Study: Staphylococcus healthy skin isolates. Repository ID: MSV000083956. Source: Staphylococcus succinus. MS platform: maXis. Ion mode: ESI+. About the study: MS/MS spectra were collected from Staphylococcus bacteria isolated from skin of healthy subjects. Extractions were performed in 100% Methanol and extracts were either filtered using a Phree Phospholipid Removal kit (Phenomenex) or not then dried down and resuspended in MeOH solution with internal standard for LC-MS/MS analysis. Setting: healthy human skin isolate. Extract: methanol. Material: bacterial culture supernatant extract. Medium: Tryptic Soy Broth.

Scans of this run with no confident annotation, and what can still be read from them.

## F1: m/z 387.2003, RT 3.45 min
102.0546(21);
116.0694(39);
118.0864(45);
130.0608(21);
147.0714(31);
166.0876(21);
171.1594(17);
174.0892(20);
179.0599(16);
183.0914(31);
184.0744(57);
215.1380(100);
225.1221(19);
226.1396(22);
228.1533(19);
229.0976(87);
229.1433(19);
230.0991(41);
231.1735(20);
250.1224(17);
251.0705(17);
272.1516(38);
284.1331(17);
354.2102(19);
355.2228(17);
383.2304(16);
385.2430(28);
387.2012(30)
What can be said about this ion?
Small ions: 118.0864 C5H12NO2+, 116.0694 C5H10NO2+, 102.0546 C4H8NO2+.

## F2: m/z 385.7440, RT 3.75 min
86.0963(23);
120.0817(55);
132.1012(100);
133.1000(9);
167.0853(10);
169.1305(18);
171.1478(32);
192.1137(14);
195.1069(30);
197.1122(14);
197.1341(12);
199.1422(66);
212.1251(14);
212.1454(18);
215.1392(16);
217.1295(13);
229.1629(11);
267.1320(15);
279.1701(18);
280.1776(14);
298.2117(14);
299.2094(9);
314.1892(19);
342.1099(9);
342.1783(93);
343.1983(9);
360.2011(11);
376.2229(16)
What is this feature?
Small ions: 86.0963 C5H12N+. Possible markers: 86.0963 (leucine or isoleucine immonium).

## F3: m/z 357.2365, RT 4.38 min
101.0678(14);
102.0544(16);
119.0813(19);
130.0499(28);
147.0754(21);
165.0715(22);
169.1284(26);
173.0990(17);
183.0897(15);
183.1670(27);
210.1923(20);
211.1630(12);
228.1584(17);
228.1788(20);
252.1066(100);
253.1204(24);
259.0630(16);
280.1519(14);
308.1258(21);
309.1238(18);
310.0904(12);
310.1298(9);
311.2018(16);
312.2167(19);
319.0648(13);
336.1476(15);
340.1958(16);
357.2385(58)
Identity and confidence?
Neutral losses: CH3NO to 312.2167. Small ions: 102.0544 C4H8NO2+.

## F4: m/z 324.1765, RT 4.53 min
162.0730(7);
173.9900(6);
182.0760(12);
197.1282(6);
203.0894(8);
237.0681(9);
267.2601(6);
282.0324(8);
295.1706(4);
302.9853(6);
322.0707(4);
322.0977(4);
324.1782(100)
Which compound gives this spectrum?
Composition C15H27NNaO5+; not identified further. Another ion of the same compound would help confirm this.

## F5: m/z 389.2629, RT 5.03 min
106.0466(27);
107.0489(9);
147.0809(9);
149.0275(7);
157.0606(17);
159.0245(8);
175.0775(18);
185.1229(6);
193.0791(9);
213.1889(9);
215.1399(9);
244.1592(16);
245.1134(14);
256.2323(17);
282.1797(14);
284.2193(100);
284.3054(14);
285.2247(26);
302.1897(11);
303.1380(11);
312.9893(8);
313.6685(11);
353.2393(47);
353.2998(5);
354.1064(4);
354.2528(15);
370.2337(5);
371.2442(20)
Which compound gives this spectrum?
Ion formula probably C24H37O4+. The call may need more than this one scan. Much of the strong signal is not assigned to this ion.
